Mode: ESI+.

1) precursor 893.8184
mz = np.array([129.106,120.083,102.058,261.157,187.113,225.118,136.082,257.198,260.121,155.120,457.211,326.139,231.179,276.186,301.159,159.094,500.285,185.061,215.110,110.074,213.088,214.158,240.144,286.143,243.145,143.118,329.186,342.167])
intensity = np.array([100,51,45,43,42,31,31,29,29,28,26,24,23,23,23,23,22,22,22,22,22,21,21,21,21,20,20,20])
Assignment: By mass alone: 143.118 C7H15N2O+. Elutes at 6.6 min.

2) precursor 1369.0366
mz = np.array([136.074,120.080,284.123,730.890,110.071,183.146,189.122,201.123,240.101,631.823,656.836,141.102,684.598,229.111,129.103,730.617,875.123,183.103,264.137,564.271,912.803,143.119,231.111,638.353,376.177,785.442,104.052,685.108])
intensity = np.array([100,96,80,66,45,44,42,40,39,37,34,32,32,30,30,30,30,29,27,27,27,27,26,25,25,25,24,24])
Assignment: By mass alone: 110.071 C5H8N3+. Often a marker: 110.071 (histidine immonium); isomers are possible. Elutes at 6.6 min.

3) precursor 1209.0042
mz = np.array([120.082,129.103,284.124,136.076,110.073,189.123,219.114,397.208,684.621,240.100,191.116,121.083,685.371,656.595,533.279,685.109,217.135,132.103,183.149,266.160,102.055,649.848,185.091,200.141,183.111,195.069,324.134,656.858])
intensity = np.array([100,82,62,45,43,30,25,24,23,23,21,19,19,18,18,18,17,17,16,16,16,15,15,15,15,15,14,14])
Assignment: By mass alone: 136.076 C8H10NO+, 102.055 C4H8NO2+. Often a marker: 136.076 (tyrosine immonium); isomers are possible. Elutes at 6.6 min.

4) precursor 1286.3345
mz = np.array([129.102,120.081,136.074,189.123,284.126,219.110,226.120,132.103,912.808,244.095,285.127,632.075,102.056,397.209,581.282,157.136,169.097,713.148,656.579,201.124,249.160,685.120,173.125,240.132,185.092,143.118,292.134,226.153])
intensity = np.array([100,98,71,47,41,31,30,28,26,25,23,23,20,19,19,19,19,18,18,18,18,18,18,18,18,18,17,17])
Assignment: By mass alone: 169.097 C8H13N2O2+, 143.118 C7H15N2O+, 102.056 C4H8NO2+. Elutes at 6.7 min.

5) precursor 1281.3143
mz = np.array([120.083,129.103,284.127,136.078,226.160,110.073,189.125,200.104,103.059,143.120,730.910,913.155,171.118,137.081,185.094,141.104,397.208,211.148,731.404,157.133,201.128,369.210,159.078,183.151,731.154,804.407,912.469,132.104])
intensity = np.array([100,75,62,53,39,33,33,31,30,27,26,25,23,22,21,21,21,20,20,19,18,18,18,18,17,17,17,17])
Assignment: By mass alone: 171.118 C13H15+. Elutes at 6.7 min.

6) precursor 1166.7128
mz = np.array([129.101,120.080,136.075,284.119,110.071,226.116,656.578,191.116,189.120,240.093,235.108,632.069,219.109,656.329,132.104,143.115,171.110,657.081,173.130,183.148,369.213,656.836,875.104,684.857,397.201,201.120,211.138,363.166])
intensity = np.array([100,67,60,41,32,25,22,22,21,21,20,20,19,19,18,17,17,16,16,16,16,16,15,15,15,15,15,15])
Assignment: By mass alone: 110.071 C5H8N3+. Often a marker: 110.071 (histidine immonium); isomers are possible. Elutes at 6.5 min.

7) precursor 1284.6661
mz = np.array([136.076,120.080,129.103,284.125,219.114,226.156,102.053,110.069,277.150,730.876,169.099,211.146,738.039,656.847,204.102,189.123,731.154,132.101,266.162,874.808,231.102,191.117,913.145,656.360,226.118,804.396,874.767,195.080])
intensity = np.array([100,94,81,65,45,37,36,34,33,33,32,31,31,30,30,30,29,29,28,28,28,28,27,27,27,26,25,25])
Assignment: By mass alone: 136.076 C8H10NO+. Often a marker: 136.076 (tyrosine immonium); isomers are possible. Elutes at 6.6 min.

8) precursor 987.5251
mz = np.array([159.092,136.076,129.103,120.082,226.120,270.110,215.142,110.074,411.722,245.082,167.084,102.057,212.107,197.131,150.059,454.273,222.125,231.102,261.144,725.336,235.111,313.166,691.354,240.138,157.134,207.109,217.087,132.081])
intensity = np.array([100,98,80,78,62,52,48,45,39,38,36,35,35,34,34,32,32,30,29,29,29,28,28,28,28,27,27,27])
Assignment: By mass alone: 159.092 C10H11N2+, 157.134 C8H17N2O+, 136.076 C8H10NO+, 132.081 C9H10N+. Often a marker: 159.092 (tryptophan immonium), 136.076 (tyrosine immonium); isomers are possible. Elutes at 6.5 min.

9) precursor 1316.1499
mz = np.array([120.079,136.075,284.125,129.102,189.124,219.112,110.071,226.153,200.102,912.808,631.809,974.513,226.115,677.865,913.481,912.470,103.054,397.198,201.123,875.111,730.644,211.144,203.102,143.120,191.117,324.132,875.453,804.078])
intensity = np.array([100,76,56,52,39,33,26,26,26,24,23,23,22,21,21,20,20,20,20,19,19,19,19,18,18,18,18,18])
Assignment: By mass alone: 110.071 C5H8N3+, 103.054 C8H7+. Often a marker: 110.071 (histidine immonium); isomers are possible. Elutes at 6.6 min.

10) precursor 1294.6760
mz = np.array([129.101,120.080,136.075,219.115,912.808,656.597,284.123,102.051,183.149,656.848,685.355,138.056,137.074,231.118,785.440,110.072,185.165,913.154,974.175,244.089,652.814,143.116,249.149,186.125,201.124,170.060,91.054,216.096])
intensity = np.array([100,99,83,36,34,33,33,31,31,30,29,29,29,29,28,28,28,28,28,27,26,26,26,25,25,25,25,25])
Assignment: By mass alone: 91.054 C7H7+. Often a marker: 91.054 (benzyl or tropylium); isomers are possible. Elutes at 6.6 min.

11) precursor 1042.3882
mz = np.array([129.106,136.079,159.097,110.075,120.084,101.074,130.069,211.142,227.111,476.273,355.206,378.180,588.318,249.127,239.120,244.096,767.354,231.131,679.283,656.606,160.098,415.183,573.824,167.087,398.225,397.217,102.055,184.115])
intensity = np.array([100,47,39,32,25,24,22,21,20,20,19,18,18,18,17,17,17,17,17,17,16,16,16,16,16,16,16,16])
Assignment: By mass alone: 167.087 C13H11+, 102.055 C4H8NO2+. Elutes at 6.5 min.

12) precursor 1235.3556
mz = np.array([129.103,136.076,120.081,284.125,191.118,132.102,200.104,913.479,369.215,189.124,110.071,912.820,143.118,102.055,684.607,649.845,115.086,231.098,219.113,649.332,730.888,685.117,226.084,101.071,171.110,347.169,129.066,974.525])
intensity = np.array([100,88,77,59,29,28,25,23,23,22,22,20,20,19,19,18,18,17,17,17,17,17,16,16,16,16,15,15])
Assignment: By mass alone: 143.118 C7H15N2O+, 115.086 C5H11N2O+, 110.071 C5H8N3+, 102.055 C4H8NO2+, 101.071 C4H9N2O+. Often a marker: 110.071 (histidine immonium); isomers are possible. Elutes at 6.6 min.

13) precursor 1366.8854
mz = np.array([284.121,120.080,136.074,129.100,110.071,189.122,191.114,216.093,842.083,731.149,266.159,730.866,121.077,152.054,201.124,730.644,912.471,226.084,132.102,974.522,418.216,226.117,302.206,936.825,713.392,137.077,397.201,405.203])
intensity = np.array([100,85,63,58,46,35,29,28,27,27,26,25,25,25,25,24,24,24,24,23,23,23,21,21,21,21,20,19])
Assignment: By mass alone: 110.071 C5H8N3+. Often a marker: 110.071 (histidine immonium); isomers are possible. Elutes at 6.6 min.

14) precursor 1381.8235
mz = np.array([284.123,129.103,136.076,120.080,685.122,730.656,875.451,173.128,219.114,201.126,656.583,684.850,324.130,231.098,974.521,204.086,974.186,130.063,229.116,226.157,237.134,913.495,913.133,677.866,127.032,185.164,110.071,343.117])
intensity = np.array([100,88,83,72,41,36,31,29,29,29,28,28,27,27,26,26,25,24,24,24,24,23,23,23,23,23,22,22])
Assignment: By mass alone: 110.071 C5H8N3+. Often a marker: 110.071 (histidine immonium); isomers are possible. Elutes at 6.7 min.

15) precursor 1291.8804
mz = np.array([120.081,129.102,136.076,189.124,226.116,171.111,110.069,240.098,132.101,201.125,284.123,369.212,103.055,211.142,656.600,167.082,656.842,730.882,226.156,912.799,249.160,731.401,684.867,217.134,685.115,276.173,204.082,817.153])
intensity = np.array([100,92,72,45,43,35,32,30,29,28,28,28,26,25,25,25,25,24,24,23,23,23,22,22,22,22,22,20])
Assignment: By mass alone: 136.076 C8H10NO+, 103.055 C8H7+. Often a marker: 136.076 (tyrosine immonium); isomers are possible. Elutes at 6.7 min.

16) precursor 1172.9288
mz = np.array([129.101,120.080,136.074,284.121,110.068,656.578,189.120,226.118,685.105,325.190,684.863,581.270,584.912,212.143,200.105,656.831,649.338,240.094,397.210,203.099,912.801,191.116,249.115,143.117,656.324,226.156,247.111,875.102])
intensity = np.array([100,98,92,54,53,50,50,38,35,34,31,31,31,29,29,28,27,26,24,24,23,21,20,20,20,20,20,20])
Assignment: No annotation. Elutes at 6.6 min.

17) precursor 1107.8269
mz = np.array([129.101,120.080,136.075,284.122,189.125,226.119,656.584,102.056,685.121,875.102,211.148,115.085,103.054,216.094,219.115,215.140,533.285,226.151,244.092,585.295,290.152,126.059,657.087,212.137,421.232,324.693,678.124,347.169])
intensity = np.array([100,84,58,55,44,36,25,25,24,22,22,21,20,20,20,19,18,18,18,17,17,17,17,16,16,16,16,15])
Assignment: By mass alone: 103.054 C8H7+, 102.056 C4H8NO2+. Elutes at 6.6 min.

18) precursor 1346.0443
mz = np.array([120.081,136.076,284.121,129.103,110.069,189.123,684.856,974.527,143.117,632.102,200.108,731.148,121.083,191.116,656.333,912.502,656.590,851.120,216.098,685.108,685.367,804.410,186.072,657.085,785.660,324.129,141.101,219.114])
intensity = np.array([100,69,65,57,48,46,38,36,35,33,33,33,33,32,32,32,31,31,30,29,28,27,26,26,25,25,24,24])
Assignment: Unknown. Elutes at 6.7 min.

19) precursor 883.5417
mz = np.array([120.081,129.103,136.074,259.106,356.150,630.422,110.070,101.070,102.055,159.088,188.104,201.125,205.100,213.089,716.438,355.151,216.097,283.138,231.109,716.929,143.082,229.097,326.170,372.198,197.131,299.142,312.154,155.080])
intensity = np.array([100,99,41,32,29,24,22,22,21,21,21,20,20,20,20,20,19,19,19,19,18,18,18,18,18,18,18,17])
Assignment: By mass alone: 143.082 C6H11N2O2+, 102.055 C4H8NO2+, 101.070 C4H9N2O+. Elutes at 6.7 min.

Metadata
Organism or sample type: Homo sapiens
Mass spectrometer: maXis
Preparation in this study: 2013 protocol into aqueous and organic fractions; UPLC-QTOF MS on a maXis instrument.
Method: aqueous extract, maXis
Material: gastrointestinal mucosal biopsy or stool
Study: Human dataset
Repository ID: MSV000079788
